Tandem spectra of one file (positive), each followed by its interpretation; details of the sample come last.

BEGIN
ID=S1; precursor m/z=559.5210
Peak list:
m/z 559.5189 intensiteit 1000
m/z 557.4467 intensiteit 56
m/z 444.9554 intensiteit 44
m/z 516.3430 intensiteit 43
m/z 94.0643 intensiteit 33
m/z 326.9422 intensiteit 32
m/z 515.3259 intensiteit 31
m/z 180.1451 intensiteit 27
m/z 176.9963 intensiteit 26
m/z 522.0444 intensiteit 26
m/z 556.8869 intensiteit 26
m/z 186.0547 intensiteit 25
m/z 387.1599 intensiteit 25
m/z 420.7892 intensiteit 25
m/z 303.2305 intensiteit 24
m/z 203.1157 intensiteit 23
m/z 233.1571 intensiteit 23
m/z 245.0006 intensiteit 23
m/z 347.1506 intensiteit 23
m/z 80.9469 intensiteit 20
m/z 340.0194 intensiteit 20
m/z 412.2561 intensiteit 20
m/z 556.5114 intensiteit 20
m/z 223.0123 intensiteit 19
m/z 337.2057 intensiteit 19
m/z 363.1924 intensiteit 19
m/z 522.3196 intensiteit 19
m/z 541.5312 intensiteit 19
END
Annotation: Likely inorganic or metal-containing ion. This scan alone may not settle the call. Confidence 0.60. RT = 10.4 min

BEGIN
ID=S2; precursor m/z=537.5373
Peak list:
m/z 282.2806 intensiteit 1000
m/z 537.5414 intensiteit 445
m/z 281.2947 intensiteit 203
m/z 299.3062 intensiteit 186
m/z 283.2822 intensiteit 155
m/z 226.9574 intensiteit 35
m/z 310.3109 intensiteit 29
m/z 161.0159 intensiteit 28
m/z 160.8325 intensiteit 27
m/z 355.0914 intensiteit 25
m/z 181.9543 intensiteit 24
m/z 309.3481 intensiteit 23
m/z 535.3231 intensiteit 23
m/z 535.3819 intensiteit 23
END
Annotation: Ion formula C34H69N2O2+; adduct and structure open. This scan alone may not settle the call. RT = 10.4 min

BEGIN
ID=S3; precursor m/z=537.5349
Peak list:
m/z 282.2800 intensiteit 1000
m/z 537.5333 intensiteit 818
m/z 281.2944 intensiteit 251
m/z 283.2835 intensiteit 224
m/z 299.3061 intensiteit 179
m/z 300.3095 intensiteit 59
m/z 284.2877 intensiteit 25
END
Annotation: Tentatively N-[2-(hexadecanoylamino)ethyl]hexadecanamide, CCCCCCCCCCCCCCCC(=O)NCCNC(=O)CCCCCCCCCCCCCCC or a related isomer (C34H68N2O2, [M+H]+). Likely class: Fatty Acyls. Confidence 0.68. RT = 10.4 min.
Structure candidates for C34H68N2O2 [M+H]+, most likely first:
0.68 N-[2-(hexadecanoylamino)ethyl]hexadecanamide, CCCCCCCCCCCCCCCC(=O)NCCNC(=O)CCCCCCCCCCCCCCC
0.32 not listed
Peak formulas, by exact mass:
281.2944 = C18H37N2+
282.2800 = C18H36NO+
299.3061 = C18H39N2O+
537.5333 = precursor

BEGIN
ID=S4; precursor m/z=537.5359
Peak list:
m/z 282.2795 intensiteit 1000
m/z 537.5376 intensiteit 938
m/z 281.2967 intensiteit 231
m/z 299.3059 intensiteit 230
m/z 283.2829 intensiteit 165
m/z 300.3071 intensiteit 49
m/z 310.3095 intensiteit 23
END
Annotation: Tentatively N-[2-(hexadecanoylamino)ethyl]hexadecanamide, CCCCCCCCCCCCCCCC(=O)NCCNC(=O)CCCCCCCCCCCCCCC or a related isomer (C34H68N2O2, [M+H]+). Confidence 0.68. RT = 10.5 min.
Structure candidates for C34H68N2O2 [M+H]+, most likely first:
0.68 N-[2-(hexadecanoylamino)ethyl]hexadecanamide, CCCCCCCCCCCCCCCC(=O)NCCNC(=O)CCCCCCCCCCCCCCC
0.32 not listed
Peak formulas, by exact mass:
282.2795 = C18H36NO+
299.3059 = C18H39N2O+
537.5376 = precursor

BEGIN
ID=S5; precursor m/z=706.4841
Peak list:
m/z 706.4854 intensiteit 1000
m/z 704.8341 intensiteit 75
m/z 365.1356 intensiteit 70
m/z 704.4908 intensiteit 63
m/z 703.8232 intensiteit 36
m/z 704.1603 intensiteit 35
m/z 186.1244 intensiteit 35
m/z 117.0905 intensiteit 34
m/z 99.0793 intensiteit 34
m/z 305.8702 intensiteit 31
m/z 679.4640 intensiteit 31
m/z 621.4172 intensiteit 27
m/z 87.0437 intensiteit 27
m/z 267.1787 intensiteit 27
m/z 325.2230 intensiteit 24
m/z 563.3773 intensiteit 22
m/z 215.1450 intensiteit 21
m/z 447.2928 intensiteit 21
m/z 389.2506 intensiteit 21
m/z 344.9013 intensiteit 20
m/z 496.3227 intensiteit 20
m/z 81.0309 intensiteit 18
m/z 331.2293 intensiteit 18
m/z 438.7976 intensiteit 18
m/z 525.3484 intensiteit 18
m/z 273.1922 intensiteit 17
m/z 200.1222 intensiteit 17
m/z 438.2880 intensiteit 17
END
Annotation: Fragments with one fitting formula: 87.0437 C4H7O2+. RT = 10.5 min

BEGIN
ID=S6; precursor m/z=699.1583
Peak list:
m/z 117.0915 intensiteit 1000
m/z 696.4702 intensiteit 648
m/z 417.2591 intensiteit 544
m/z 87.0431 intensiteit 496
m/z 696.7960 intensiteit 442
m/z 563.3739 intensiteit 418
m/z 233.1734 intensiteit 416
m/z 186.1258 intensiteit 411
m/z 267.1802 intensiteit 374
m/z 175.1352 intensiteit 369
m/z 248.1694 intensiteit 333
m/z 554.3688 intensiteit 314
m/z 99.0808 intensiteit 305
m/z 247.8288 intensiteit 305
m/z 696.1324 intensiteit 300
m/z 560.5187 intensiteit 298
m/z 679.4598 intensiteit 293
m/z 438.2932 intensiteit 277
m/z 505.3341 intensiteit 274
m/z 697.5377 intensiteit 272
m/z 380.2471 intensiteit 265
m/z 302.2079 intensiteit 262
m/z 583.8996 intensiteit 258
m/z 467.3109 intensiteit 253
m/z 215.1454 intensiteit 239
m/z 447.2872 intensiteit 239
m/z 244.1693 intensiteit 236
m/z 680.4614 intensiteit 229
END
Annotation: Fragments with one fitting formula: 117.0915 C6H13O2+, 99.0808 C6H11O+, 87.0431 C4H7O2+. RT = 10.5 min

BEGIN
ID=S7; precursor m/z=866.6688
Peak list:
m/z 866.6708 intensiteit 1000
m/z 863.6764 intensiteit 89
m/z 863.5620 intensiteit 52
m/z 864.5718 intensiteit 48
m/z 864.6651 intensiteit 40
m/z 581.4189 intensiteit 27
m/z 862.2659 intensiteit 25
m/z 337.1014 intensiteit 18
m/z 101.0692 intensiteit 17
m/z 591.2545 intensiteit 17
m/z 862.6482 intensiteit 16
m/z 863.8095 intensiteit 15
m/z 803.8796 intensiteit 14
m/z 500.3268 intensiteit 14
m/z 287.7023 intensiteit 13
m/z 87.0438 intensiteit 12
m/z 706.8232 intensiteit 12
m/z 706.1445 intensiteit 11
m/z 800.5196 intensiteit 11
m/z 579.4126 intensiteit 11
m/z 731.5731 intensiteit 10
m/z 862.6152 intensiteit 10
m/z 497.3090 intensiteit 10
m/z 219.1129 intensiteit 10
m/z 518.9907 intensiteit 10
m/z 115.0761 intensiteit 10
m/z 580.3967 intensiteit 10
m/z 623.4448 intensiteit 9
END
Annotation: Best ion formula, uncertain: C48H93NNaO10+. This ion alone may not settle the call. RT = 10.6 min

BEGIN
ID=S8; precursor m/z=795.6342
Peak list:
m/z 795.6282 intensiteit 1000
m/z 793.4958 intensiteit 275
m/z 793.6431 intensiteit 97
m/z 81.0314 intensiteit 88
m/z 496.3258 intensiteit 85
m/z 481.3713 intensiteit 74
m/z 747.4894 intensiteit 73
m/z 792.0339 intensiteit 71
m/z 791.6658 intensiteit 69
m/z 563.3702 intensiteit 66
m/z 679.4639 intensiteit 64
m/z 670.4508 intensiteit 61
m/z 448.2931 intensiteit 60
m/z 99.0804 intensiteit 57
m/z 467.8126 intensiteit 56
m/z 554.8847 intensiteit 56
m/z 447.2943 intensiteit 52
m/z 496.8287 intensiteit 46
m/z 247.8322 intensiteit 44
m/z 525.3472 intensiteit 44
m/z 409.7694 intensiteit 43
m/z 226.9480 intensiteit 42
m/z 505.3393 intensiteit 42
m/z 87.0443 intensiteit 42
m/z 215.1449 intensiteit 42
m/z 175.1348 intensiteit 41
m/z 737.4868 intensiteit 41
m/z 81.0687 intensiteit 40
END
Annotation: Fragments with one fitting formula: 99.0804 C6H11O+, 87.0443 C4H7O2+. RT = 10.6 min

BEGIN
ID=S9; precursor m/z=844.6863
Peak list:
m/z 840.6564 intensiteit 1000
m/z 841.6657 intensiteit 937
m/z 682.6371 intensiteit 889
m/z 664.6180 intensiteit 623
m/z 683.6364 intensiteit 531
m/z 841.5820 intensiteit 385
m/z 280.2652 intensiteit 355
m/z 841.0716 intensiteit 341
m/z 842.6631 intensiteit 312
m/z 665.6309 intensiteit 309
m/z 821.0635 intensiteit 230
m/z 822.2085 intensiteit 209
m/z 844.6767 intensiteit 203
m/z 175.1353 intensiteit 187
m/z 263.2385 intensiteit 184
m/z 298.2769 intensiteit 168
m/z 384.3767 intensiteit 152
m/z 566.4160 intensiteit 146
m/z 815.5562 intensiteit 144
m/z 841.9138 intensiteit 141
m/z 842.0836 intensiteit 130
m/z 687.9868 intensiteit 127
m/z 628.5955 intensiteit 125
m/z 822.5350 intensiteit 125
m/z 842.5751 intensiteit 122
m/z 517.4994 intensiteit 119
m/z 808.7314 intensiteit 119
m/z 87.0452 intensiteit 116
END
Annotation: Best ion formula, uncertain: C48H94NO10+. This scan alone may not settle the call. RT = 10.6 min

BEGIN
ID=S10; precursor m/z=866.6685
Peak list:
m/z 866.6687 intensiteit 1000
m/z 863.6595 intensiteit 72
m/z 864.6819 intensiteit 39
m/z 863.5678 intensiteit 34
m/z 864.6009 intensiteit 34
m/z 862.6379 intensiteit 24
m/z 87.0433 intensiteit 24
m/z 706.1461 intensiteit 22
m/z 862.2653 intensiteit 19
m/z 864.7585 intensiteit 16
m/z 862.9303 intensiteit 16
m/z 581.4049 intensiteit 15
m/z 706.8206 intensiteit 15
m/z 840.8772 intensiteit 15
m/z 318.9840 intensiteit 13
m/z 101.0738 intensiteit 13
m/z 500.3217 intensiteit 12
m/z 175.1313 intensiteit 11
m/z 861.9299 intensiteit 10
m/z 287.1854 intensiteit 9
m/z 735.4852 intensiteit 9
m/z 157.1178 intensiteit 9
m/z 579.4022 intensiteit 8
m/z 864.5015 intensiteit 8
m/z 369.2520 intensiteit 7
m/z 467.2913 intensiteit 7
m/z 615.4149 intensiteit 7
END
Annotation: Best ion formula, uncertain: C48H93NNaO10+. This ion alone may not settle the call. RT = 10.6 min

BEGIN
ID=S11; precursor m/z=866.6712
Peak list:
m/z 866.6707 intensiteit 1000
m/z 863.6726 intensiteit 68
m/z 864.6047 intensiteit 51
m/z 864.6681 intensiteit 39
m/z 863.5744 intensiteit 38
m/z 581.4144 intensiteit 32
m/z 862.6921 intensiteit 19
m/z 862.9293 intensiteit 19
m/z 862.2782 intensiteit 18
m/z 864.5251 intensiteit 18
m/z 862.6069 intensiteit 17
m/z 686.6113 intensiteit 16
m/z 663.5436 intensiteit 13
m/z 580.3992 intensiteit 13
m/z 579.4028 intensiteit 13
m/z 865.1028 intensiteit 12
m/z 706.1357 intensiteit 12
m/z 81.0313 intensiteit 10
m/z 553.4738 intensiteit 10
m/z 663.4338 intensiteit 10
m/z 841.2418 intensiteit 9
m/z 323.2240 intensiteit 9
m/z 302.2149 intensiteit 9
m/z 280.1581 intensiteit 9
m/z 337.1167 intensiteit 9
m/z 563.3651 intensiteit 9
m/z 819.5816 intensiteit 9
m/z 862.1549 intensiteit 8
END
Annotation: Best ion formula, uncertain: C48H93NNaO10+. This ion alone may not settle the call. RT = 10.6 min

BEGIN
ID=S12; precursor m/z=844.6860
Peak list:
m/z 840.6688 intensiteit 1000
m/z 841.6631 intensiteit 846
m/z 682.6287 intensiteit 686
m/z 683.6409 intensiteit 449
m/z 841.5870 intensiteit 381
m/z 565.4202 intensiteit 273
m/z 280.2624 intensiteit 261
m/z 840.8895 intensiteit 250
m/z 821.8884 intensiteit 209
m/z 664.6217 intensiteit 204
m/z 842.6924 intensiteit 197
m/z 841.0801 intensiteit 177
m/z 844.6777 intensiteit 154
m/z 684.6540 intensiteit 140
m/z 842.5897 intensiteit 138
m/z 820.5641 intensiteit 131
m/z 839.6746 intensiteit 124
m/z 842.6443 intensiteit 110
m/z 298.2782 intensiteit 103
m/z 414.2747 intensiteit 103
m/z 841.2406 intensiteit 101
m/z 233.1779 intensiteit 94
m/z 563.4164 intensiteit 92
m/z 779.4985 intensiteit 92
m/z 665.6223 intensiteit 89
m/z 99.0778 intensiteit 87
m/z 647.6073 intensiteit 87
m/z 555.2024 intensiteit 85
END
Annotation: Best ion formula, uncertain: C48H94NO10+. RT = 10.6 min

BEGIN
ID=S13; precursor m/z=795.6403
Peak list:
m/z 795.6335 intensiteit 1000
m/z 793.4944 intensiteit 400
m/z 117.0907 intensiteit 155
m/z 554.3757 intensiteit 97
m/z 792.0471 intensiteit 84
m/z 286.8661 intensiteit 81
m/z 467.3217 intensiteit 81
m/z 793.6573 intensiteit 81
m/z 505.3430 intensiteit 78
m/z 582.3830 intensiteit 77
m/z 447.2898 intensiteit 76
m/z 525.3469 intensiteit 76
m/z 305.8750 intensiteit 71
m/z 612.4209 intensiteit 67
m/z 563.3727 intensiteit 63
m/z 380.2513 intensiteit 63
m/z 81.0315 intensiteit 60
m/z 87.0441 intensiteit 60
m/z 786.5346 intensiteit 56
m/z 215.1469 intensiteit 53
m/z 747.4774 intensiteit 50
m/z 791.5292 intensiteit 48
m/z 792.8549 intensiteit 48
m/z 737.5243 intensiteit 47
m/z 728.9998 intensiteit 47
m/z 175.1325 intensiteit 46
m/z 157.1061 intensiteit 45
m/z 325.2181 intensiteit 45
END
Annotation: Fragments with one fitting formula: 87.0441 C4H7O2+. RT = 10.6 min

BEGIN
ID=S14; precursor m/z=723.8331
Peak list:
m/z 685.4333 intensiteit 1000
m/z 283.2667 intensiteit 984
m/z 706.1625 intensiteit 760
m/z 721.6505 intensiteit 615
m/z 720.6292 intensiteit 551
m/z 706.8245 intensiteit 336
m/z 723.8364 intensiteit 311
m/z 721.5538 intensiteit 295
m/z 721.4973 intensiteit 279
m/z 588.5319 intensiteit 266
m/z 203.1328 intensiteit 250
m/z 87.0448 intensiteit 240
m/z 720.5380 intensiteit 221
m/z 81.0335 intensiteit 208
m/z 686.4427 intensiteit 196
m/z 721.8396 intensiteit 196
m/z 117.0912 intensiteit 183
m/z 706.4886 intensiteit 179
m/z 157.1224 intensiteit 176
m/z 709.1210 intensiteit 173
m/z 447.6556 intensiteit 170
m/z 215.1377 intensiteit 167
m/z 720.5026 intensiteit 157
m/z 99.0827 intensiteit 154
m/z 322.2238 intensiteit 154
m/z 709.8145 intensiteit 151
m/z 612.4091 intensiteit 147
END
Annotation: Fragments with one fitting formula: 157.1224 C9H17O2+, 117.0912 C6H13O2+, 87.0448 C4H7O2+, 81.0335 C5H5O+. RT = 10.6 min

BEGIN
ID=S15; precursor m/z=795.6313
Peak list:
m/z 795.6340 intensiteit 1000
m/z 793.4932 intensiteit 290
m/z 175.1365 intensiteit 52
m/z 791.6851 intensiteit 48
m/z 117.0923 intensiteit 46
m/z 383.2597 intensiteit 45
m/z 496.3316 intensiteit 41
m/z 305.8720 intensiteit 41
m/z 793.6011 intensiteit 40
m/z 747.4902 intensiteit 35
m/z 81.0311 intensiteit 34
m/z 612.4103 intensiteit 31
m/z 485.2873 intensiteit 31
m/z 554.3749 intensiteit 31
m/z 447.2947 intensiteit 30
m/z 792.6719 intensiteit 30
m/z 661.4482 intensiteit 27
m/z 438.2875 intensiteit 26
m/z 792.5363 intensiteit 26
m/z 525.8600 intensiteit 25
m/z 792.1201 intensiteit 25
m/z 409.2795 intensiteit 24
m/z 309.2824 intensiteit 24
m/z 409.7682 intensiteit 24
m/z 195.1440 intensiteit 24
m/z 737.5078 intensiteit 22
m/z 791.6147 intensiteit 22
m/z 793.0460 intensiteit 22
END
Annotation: No annotation. RT = 10.7 min

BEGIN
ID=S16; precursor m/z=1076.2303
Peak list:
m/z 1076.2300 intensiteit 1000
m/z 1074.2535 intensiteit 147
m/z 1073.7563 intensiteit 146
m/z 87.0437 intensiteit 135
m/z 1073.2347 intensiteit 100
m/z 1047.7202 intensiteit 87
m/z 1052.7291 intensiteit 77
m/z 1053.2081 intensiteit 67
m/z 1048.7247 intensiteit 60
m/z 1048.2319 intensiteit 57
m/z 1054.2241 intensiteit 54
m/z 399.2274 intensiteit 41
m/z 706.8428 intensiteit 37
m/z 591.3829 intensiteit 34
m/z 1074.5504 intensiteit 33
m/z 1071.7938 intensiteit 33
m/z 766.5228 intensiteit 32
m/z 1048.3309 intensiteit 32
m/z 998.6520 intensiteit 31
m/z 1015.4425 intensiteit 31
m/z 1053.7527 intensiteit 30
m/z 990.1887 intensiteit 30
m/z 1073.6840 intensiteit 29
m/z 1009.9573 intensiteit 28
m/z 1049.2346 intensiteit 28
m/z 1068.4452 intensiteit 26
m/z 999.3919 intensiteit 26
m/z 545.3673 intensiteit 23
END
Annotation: Precursor loses CO to 1048.2319. Fragments with one fitting formula: 87.0437 C4H7O2+. RT = 10.7 min

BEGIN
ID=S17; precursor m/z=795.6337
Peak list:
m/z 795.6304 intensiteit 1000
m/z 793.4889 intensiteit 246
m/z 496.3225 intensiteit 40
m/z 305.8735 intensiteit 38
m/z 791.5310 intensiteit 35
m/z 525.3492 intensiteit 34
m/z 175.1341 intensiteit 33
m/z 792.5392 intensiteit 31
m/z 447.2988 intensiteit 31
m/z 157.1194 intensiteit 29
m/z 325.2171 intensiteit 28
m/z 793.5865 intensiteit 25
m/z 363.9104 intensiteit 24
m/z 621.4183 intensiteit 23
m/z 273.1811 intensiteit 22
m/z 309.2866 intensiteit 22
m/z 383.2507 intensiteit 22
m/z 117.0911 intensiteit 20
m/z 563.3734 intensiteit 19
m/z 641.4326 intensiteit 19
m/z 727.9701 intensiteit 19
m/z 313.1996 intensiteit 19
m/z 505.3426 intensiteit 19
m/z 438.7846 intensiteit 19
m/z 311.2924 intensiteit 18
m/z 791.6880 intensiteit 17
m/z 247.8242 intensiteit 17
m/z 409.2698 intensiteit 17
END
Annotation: Fragments with one fitting formula: 117.0911 C6H13O2+. RT = 10.7 min

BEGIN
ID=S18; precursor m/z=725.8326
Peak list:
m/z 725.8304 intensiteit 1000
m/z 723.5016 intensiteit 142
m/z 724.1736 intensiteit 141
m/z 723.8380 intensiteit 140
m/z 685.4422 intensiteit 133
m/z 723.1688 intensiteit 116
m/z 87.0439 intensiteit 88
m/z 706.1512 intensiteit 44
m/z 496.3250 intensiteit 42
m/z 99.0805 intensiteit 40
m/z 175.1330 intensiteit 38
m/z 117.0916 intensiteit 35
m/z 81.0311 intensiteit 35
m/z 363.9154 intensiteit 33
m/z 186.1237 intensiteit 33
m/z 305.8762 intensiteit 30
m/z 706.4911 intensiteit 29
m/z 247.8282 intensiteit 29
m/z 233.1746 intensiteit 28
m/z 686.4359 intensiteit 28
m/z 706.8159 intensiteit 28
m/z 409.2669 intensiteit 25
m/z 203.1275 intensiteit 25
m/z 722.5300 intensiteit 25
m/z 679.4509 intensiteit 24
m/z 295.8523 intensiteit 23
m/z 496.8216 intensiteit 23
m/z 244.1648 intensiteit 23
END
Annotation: Fragments with one fitting formula: 117.0916 C6H13O2+, 99.0805 C6H11O+, 87.0439 C4H7O2+. RT = 10.7 min

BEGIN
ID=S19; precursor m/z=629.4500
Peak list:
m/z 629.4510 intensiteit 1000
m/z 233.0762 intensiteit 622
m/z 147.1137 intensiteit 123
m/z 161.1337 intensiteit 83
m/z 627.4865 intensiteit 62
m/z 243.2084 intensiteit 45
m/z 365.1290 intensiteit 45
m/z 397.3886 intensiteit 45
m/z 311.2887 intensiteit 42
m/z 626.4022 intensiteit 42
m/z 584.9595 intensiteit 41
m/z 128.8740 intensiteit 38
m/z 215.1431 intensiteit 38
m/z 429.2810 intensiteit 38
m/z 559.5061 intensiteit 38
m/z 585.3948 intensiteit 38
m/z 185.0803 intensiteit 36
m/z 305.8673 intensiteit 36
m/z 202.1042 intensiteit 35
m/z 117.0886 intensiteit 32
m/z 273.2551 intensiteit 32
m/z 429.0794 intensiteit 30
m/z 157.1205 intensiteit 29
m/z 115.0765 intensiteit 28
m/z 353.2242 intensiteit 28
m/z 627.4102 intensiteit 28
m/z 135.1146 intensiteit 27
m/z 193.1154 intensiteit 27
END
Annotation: Best ion formula, uncertain: C37H61N2O6+. This scan alone may not settle the call. Confidence 0.74. RT = 10.7 min.
Peak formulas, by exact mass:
185.0803 = C9H13O4+
215.1431 = C15H19O+
233.0762 = C8H13N2O6+
629.4510 = precursor

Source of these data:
Organism or sample type: Homo sapiens
Acquired on: maXis
Study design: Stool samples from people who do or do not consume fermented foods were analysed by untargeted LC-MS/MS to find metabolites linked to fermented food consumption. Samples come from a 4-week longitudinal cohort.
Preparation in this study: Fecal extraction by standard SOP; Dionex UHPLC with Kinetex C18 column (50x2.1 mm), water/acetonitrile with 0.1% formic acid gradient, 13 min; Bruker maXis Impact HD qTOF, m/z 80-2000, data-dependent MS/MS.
Material: feces
Study: Danone fermentation study
